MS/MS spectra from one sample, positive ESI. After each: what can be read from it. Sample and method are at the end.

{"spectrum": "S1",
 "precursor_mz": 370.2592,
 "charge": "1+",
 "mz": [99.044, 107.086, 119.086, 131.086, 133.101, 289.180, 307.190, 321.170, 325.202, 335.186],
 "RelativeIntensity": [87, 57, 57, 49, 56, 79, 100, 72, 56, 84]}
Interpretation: Likely formula C20H32O5 ([M+NH4]+, ion C20H36NO5+). Estimated probability 0.77. It comes off at 483 s.
Peak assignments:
99.044 C5H7O2+
107.086 C8H11+
119.086 C9H11+
131.086 C10H11+
289.180 C18H25O3+
307.190 C18H27O4+
325.202 C18H29O5+

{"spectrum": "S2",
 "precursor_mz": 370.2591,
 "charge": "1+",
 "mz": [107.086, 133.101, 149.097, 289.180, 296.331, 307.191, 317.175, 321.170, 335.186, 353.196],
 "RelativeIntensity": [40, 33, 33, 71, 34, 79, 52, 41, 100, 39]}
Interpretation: Likely formula C20H32O5 ([M+NH4]+, ion C20H36NO5+). Estimated probability 0.85. It comes off at 471 s.
Peak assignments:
107.086 C8H11+
149.097 C10H13O+
289.180 C18H25O3+
307.191 C18H27O4+

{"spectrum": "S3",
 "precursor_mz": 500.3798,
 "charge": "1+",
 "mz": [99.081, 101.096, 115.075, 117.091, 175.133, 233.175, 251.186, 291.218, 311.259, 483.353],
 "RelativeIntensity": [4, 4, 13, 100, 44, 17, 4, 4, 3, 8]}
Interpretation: Likely PPG (8), CC(O)COC(C)COC(C)COC(C)COC(C)COC(C)COC(C)COC(C)CO (C24H50O9, [M+NH4]+). Estimated probability 0.76. It comes off at 456 s.
Peak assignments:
101.096 C6H13O+
115.075 C6H11O2+
117.091 C6H13O2+
175.133 C9H19O3+
233.175 C12H25O4+
483.353 C24H51O9+
Candidates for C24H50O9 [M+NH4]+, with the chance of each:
PPG (8), CC(O)COC(C)COC(C)COC(C)COC(C)COC(C)COC(C)COC(C)CO: 76%
OCCCOCCCOCCCOCCCOCCCOCCCOCCCOCCCO: 5%
CC(O)COC(C)COC(C)COC(C)COCC(C)OCC(C)OCC(C)OCC(C)O: 4%
none of these: 15%

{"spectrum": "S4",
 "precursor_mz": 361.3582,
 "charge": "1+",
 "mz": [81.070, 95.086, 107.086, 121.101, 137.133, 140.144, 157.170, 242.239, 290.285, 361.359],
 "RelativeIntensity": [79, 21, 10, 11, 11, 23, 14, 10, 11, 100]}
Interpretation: Likely formula C24H44N2 ([M+H]+, ion C24H45N2+). Estimated probability 0.87. It comes off at 461 s.
Peak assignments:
81.070 C6H9+
95.086 C7H11+
107.086 C8H11+
137.133 C10H17+
140.144 C9H18N+
157.170 C9H21N2+
290.285 C20H36N+
361.359 C24H45N2+ (precursor)

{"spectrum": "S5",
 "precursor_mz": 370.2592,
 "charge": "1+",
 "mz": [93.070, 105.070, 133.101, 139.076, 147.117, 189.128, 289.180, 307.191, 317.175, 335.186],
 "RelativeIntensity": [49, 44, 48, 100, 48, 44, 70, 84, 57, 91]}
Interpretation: Likely formula C20H32O5 ([M+NH4]+, ion C20H36NO5+). Estimated probability 0.82. It comes off at 465 s.
Peak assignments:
93.070 C7H9+
105.070 C8H9+
139.076 C8H11O2+
147.117 C11H15+
189.128 C13H17O+
289.180 C18H25O3+
307.191 C18H27O4+

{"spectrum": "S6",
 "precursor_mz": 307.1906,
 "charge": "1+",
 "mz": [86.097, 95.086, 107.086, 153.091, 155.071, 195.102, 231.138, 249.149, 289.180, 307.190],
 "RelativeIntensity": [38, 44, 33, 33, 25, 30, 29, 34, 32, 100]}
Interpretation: Precursor loses H2O to 289.180. Fragments with one fitting formula: 155.071 C8H11O3+, 153.091 C9H13O2+, 107.086 C8H11+, 95.086 C7H11+, 86.097 C5H12N+. Often a marker: 86.097 (leucine or isoleucine immonium); isomers are possible. It comes off at 466 s.

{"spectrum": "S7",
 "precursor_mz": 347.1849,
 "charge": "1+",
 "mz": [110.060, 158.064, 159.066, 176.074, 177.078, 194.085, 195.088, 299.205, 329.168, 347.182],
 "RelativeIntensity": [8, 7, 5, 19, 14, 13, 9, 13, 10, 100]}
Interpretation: Fragments with one fitting formula: 110.060 C6H8NO+. It comes off at 479 s.

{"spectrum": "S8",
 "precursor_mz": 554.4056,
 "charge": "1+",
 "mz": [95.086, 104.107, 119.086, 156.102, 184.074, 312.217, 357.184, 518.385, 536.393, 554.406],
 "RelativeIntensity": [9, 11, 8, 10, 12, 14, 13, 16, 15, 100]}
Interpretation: Precursor loses 2 H2O to 518.385. Fragments with one fitting formula: 156.102 C8H14NO2+, 119.086 C9H11+, 104.107 C5H14NO+, 95.086 C7H11+. Often a marker: 104.107 (choline); isomers are possible. It comes off at 462 s.

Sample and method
Source given for the study: Ocean Environmental Samples
Acquired on: Q Exactive
Method: Q Exactive
Dataset: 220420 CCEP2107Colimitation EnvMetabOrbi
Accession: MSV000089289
